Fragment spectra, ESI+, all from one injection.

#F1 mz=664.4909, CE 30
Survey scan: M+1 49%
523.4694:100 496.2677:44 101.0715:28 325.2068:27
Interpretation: Ion formula C35H71NO8P+; adduct and structure open. Observed at 10.9 min.

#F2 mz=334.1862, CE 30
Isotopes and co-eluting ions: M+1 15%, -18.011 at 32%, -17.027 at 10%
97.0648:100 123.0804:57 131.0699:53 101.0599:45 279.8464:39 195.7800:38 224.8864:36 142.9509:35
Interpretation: Best ion formula, uncertain: C15H28NO7+. This scan alone may not settle the call. Observed at 10.8 min.
Annotated peaks: 97.0648: C6H9O+; 101.0599: C5H9O2+; 123.0804: C8H11O+; 131.0699: C6H11O3+

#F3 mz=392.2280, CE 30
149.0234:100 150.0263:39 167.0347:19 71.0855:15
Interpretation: [M+NH4]+ of C18H30O8; a weak lead is CCC=CCC1C(CC(=O)O)CCC1OC1OC(CO)C(O)C(O)C1O or something close to it. This spectrum alone may not be enough to confirm it. The spectrum may be mixed. Observed at 10.8 min.
Ranked candidates for C18H30O8 [M+NH4]+: CCC=CCC1C(CC(=O)O)CCC1OC1OC(CO)C(O)C(O)C1O 0.27; CCC=CCC1CCC(OC2OC(CO)C(O)C(O)C2O)C1CC(=O)O 0.04; something else 0.69
Annotated peaks: 71.0855: C5H11+; 149.0234: C8H5O3+

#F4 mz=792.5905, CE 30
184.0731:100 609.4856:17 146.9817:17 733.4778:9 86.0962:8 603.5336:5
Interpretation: Probably PC O-38:6, C46H82NO7P, as [M+H]+. The spectrum may be mixed. Observed at 10.8 min.
Annotated peaks: 86.0962: C5H12N+; 184.0731: C5H15NO4P+; 603.5336: C39H71O4+

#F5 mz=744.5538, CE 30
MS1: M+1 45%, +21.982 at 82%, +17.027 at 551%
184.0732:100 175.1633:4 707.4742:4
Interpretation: Likely formula C41H78NO8P ([M+H]+, ion C41H79NO8P+). Likely class: Glycerophospholipids. Observed at 10.8 min.
Annotated peaks: 184.0732: C5H15NO4P+

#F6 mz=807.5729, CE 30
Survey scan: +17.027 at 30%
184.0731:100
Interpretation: Probably PC 38:6, C46H80NO8P, as [M+H]+. What was isolated is the M+1 isotope of that ion. Observed at 10.8 min.

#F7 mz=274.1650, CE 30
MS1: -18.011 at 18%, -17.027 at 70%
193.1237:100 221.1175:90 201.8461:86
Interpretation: Ion formula C13H24NO5+; adduct and structure open. This scan alone may not settle the call. Observed at 10.9 min.

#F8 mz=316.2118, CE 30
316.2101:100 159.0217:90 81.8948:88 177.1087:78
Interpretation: Best ion formula, uncertain: C16H30NO5+. This scan alone may not settle the call. The spectrum may be mixed. Observed at 10.9 min.

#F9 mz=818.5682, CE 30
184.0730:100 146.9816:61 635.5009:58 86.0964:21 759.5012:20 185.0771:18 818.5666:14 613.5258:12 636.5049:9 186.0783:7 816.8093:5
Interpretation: Best ion formula, uncertain: C45H82NNaO8P+. Likely class: Glycerophospholipids. The spectrum may be mixed. Observed at 10.8 min.
Annotated peaks: 86.0964: C5H12N+; 146.9816: C2H5NaO4P+; 818.5666: C45H82NNaO8P+ precursor

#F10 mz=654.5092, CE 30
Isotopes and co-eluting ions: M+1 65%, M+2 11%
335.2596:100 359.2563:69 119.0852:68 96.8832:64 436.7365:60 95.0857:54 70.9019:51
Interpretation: Best ion formula, uncertain: C41H68NO5+. Observed at 10.9 min.

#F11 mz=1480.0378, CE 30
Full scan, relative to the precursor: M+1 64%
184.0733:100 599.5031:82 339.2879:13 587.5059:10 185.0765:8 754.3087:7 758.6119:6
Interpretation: Probably PE 36:4, C41H74NO8P, as [2M+H]+. This ion alone may not settle the call. Observed at 10.8 min.
Annotated peaks: 184.0733: C5H15NO4P+; 339.2879: C21H39O3+

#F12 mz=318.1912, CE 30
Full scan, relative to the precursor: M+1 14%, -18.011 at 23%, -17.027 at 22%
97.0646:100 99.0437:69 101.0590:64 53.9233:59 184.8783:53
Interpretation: Best ion formula, uncertain: C15H28NO6+. This scan alone may not settle the call. Observed at 10.8 min.
Annotated peaks: 97.0646: C6H9O+; 99.0437: C5H7O2+; 101.0590: C5H9O2+

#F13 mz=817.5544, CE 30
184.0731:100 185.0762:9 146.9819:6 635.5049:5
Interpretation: Best ion formula, uncertain: C47H79NO8P+. The spectrum may be mixed. Observed at 10.9 min.

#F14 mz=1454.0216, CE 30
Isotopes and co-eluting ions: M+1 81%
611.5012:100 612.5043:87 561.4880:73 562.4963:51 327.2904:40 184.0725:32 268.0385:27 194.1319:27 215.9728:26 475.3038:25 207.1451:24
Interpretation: Ion formula C78H148N2NaO16P2+; adduct and structure open. This ion alone may not settle the call. Much of the strong signal is not assigned to this ion. Observed at 10.9 min.

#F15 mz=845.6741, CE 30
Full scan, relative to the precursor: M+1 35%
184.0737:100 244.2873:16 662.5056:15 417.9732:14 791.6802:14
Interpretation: Best ion formula, uncertain: C47H94N2O8P+. Observed at 10.8 min.
Annotated peaks: 184.0737: C5H15NO4P+

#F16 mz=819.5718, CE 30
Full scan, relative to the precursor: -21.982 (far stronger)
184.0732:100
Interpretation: Best ion formula, uncertain: C45H82NNaO8P+. What was isolated is the M+1 isotope of that ion. Observed at 10.8 min.

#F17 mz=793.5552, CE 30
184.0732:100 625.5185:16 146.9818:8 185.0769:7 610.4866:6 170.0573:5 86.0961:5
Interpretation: Best ion formula, uncertain: C45H79NO8P+. The spectrum may be mixed. Observed at 10.8 min.

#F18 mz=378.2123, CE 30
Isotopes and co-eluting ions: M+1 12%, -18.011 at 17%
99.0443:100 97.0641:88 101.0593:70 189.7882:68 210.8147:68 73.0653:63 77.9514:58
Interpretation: Best ion formula, uncertain: C17H32NO8+. This scan alone may not settle the call. Observed at 10.8 min.
Annotated peaks: 73.0653: C4H9O+; 97.0641: C6H9O+; 99.0443: C5H7O2+; 101.0593: C5H9O2+

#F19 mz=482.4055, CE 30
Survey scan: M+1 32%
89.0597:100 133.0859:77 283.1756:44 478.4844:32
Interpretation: Likely formula C25H52O7 ([M+NH4]+, ion C25H56NO7+). Likely class: Organooxygen compounds. This scan alone may not settle the call. Observed at 10.8 min.
Ranked candidates for C25H52O7 [M+NH4]+: CCCCCCCCCCCCCOCCOCCOCCOCCOCCOCCO 0.25; CCCCCCCCCCCC(C)OCCOCCOCCOCCOCCOCCO (in silico) 0.05; something else 0.70
Annotated peaks: 283.1756: C12H27O7+

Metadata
Organism or sample type: Caenorhabditis elegans
Acquired on: Thermo Orbitrap ID-X Tribrid
Sample: method: positive mode lipidomics, C18; time: day 1 adult; genotype: wild type; material: whole worms (day 1 adults); medium: NGM plates with OP50, 51 mM NaCl; chromatography: Reversed phase; Thermo Accucore Vanquish C18+ UHPLC (100 x 2.1mm, 1.5um)
Dataset: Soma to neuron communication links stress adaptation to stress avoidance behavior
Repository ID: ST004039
